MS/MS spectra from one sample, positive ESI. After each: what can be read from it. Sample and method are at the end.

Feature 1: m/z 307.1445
x=119.0494 intensity=4
x=144.0811 intensity=10 annotation=C10H10N+
x=147.0443 intensity=100 annotation=C9H7O2+
x=148.0476 intensity=10
Assignment: [M+H]+ of C19H18N2O2; best candidate, uncertain: O=C(C=Cc1ccc(O)cc1)NCCc1c[nH]c2ccccc12. Likely class: Indoles and derivatives. Eluted at 3.8 min.
Structure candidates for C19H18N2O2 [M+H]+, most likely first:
  0.57 O=C(C=Cc1ccc(O)cc1)NCCc1c[nH]c2ccccc12
  0.03 O=C(C=Cc1ccc(O)cc1)NCCc1cc2ccccc2[nH]1
  0.40 something else

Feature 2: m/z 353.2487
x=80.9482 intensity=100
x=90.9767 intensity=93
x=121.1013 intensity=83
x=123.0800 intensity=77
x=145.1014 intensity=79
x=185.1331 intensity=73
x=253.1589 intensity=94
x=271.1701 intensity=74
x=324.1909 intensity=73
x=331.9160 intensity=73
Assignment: The ion is C24H33O2+. This scan alone may not settle the call. Eluted at 3.9 min.

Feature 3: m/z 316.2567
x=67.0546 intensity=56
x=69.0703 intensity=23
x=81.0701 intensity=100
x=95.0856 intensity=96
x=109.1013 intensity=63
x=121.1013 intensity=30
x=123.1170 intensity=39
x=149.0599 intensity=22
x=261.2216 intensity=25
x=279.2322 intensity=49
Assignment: Best ion formula, uncertain: C18H35O4+. What was isolated is the M+1 isotope of that ion. Eluted at 4.5 min.

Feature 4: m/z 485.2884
x=57.0704 intensity=15 annotation=C4H9+
x=71.0859 intensity=11 annotation=C5H11+
x=83.0858 intensity=6 annotation=C6H11+
x=89.0597 intensity=5 annotation=C4H9O2+
x=90.9768 intensity=7
x=95.0856 intensity=12 annotation=C7H11+
x=98.9843 intensity=8 annotation=H4O4P+
x=155.0105 intensity=15 annotation=C3H8O5P+
x=313.2740 intensity=100 annotation=C19H37O3+
x=314.2772 intensity=17
Assignment: A weak lead: LPG 16:0, C22H45O9P, [M+H]+. Eluted at 5.3 min.

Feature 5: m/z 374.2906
x=79.0545 intensity=39 annotation=C6H7+
x=81.0701 intensity=52 annotation=C6H9+
x=90.9767 intensity=32
x=97.0649 intensity=30 annotation=C6H9O+
x=113.0598 intensity=21 annotation=C6H9O2+
x=125.0599 intensity=87 annotation=C7H9O2+
x=143.0705 intensity=86 annotation=C7H11O3+
x=185.0810 intensity=100 annotation=C9H13O4+
x=275.2010 intensity=60 annotation=C18H27O2+ (C2H13NO3 lost)
x=289.2162 intensity=19 annotation=C19H29O2+ (CH11NO3 lost)
Assignment: Best ion formula, uncertain: C20H40NO5+. Eluted at 5.9 min.

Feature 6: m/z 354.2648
x=57.0704 intensity=39 annotation=C4H9+
x=81.0701 intensity=72 annotation=C6H9+
x=82.9451 intensity=47
x=90.9767 intensity=85
x=95.0856 intensity=69 annotation=C7H11+
x=109.1014 intensity=55 annotation=C8H13+
x=121.1012 intensity=43 annotation=C9H13+
x=136.1124 intensity=68 annotation=C9H14N+
x=182.1179 intensity=100 annotation=C10H16NO2+
x=200.1281 intensity=84 annotation=C10H18NO3+
Assignment: Best ion formula, uncertain: C20H36NO4+. Eluted at 6.0 min.

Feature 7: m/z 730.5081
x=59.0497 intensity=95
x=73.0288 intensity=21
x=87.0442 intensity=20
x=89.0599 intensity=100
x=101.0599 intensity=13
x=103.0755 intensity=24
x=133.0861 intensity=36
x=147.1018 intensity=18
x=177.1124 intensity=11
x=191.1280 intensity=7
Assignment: Fragments with one fitting formula: 147.1018 C7H15O3+, 133.0861 C6H13O3+, 103.0755 C5H11O2+, 101.0599 C5H9O2+, 89.0599 C4H9O2+, 87.0442 C4H7O2+, 73.0288 C3H5O2+, 59.0497 C3H7O+. Often a marker: 133.0861 (polyethylene glycol unit), 89.0599 (polyethylene glycol unit); isomers are possible. Eluted at 6.3 min.

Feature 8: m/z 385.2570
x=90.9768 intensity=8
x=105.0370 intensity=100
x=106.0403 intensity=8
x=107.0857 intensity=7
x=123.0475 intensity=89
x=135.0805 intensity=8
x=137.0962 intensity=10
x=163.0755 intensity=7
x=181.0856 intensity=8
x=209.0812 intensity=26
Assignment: Fragments with one fitting formula: 137.0962 C9H13O+, 135.0805 C9H11O+, 107.0857 C8H11+. Eluted at 6.3 min.

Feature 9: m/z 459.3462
x=69.0703 intensity=13 annotation=C5H9+
x=81.0701 intensity=19 annotation=C6H9+
x=95.0856 intensity=17 annotation=C7H11+
x=107.0856 intensity=11 annotation=C8H11+
x=109.1014 intensity=19 annotation=C8H13+
x=119.0857 intensity=9 annotation=C9H11+
x=123.1171 intensity=11 annotation=C9H15+
x=165.0912 intensity=100 annotation=C10H13O2+
x=166.0945 intensity=12
x=205.1225 intensity=17 annotation=C13H17O2+
Assignment: Likely formula C29H46O4 ([M+H]+, ion C29H47O4+). Likely class: Prenol lipids. Eluted at 6.5 min.
Structure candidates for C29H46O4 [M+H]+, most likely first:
  0.13 CC(=CCCC(C)CCCC(C)CCCC1(C)CCc2c(C)c(O)c(C)c(C)c2O1)C(=O)O (in silico)
  0.04 Cc1c(C)c2c(c(C=O)c1O)CCC(C)(C(=O)CCC(C)CCCC(C)CCCC(C)C)O2
  0.83 something else

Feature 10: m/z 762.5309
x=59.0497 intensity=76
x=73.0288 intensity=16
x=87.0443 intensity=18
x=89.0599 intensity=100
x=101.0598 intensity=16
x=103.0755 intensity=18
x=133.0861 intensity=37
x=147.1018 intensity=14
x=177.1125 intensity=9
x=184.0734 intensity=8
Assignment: Fragments with one fitting formula: 147.1018 C7H15O3+, 133.0861 C6H13O3+, 103.0755 C5H11O2+, 101.0598 C5H9O2+, 89.0599 C4H9O2+, 87.0443 C4H7O2+, 73.0288 C3H5O2+, 59.0497 C3H7O+. Often a marker: 133.0861 (polyethylene glycol unit), 89.0599 (polyethylene glycol unit); isomers are possible. Eluted at 6.6 min.

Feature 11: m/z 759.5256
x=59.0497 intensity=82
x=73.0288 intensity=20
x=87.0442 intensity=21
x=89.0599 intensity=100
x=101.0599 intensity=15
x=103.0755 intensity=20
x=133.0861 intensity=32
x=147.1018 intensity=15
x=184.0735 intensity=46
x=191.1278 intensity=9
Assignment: Fragments with one fitting formula: 147.1018 C7H15O3+, 133.0861 C6H13O3+, 103.0755 C5H11O2+, 101.0599 C5H9O2+, 89.0599 C4H9O2+, 87.0442 C4H7O2+, 73.0288 C3H5O2+, 59.0497 C3H7O+. Often a marker: 133.0861 (polyethylene glycol unit), 89.0599 (polyethylene glycol unit); isomers are possible. Eluted at 6.7 min.

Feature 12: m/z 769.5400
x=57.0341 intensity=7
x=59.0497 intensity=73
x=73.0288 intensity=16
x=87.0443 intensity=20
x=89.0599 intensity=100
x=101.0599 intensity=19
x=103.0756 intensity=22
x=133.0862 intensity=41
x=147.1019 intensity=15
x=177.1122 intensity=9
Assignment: Fragments with one fitting formula: 147.1019 C7H15O3+, 133.0862 C6H13O3+, 103.0756 C5H11O2+, 101.0599 C5H9O2+, 89.0599 C4H9O2+, 87.0443 C4H7O2+, 73.0288 C3H5O2+, 59.0497 C3H7O+. Often a marker: 133.0862 (polyethylene glycol unit), 89.0599 (polyethylene glycol unit); isomers are possible. Eluted at 6.9 min.

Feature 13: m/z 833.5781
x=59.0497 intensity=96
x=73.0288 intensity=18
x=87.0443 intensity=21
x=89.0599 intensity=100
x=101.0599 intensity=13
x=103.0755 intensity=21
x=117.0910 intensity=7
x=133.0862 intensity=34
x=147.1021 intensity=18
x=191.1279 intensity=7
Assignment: Fragments with one fitting formula: 147.1021 C7H15O3+, 133.0862 C6H13O3+, 117.0910 C6H13O2+, 103.0755 C5H11O2+, 101.0599 C5H9O2+, 89.0599 C4H9O2+, 87.0443 C4H7O2+, 73.0288 C3H5O2+, 59.0497 C3H7O+. Often a marker: 133.0862 (polyethylene glycol unit), 89.0599 (polyethylene glycol unit); isomers are possible. Eluted at 7.0 min.

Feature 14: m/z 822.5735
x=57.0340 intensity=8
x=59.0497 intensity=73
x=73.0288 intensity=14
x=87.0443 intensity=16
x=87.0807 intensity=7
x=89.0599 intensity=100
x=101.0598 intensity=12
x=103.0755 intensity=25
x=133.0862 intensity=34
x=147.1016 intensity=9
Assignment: Fragments with one fitting formula: 147.1016 C7H15O3+, 133.0862 C6H13O3+, 103.0755 C5H11O2+, 101.0598 C5H9O2+, 89.0599 C4H9O2+, 87.0807 C5H11O+, 87.0443 C4H7O2+, 73.0288 C3H5O2+, 59.0497 C3H7O+, 57.0340 C3H5O+. Often a marker: 133.0862 (polyethylene glycol unit), 89.0599 (polyethylene glycol unit); isomers are possible. Eluted at 7.1 min.

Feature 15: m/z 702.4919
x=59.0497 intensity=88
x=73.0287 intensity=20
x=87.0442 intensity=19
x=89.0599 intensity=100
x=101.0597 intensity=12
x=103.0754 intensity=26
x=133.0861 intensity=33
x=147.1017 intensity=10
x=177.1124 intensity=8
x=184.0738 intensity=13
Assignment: Fragments with one fitting formula: 147.1017 C7H15O3+, 133.0861 C6H13O3+, 103.0754 C5H11O2+, 101.0597 C5H9O2+, 89.0599 C4H9O2+, 87.0442 C4H7O2+, 73.0287 C3H5O2+, 59.0497 C3H7O+. Often a marker: 133.0861 (polyethylene glycol unit), 89.0599 (polyethylene glycol unit); isomers are possible. Tentative formulas, best first: C34H73NO11P+ 0.12. Eluted at 7.2 min.

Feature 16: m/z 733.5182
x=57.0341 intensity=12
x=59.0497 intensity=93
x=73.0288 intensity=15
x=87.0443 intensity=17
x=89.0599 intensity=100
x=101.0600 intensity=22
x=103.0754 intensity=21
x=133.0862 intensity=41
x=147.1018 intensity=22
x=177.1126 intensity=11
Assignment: Fragments with one fitting formula: 147.1018 C7H15O3+, 133.0862 C6H13O3+, 103.0754 C5H11O2+, 101.0600 C5H9O2+, 89.0599 C4H9O2+, 87.0443 C4H7O2+, 73.0288 C3H5O2+. Often a marker: 133.0862 (polyethylene glycol unit), 89.0599 (polyethylene glycol unit); isomers are possible. Eluted at 7.3 min.

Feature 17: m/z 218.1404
x=110.0714 intensity=20 annotation=C5H8N3+
x=136.0872 intensity=25 annotation=C7H10N3+ (C4H6N2 lost)
x=137.0824 intensity=41 annotation=C6H9N4+ (C5H7N lost)
x=161.0824 intensity=29 annotation=C8H9N4+ (C3H7N lost)
x=176.0935 intensity=13 annotation=C8H10N5+ (C3H6 lost)
x=177.1136 intensity=18
x=178.1090 intensity=100 annotation=C8H12N5+ (C3H4 lost)
x=179.0931 intensity=20
x=202.1087 intensity=17 annotation=C10H12N5+ (CH4 lost)
x=218.1402 intensity=16 annotation=precursor
Assignment: Best ion formula, uncertain: C11H16N5+. The call may need more than this one scan. Eluted at 7.6 min.

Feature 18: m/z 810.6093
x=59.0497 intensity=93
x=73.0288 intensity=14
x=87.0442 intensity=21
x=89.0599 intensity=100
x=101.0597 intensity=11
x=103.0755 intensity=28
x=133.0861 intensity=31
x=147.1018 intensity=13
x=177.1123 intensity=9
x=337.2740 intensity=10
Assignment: Fragments with one fitting formula: 147.1018 C7H15O3+, 133.0861 C6H13O3+, 103.0755 C5H11O2+, 101.0597 C5H9O2+, 89.0599 C4H9O2+, 87.0442 C4H7O2+, 73.0288 C3H5O2+, 59.0497 C3H7O+. Often a marker: 133.0861 (polyethylene glycol unit), 89.0599 (polyethylene glycol unit); isomers are possible. Eluted at 8.1 min.

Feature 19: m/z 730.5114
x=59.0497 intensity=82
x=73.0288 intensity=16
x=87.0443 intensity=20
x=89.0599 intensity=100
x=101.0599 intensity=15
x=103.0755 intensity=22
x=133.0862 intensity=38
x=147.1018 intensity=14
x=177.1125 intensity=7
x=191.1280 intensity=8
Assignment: Tentative formulas, best first: C39H72NO11+ 0.73. Assuming C39H72NO11+: peaks explained: 191.1280 C9H19O4+, 147.1018 C7H15O3+, 103.0755 C5H11O2+, 101.0599 C5H9O2+, 87.0443 C4H7O2+, 73.0288 C3H5O2+, 59.0497 C3H7O+. Eluted at 8.1 min.

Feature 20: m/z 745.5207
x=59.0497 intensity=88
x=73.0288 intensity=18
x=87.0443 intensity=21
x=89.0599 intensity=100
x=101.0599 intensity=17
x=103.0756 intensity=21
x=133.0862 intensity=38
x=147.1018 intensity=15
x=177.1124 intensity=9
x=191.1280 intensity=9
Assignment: Fragments with one fitting formula: 147.1018 C7H15O3+, 133.0862 C6H13O3+, 103.0756 C5H11O2+, 101.0599 C5H9O2+, 89.0599 C4H9O2+, 87.0443 C4H7O2+, 73.0288 C3H5O2+, 59.0497 C3H7O+. Often a marker: 133.0862 (polyethylene glycol unit), 89.0599 (polyethylene glycol unit); isomers are possible. Eluted at 8.1 min.

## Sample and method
Organism: Mus musculus
MS platform: Q Exactive
Preparation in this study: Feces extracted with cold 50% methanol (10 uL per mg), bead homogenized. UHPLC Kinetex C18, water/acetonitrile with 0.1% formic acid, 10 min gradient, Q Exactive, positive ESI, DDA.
Material: feces
Method: C18 positive mode DDA Q Exactive
Dataset: Maternal Infant Mouse Antibiotics
Repository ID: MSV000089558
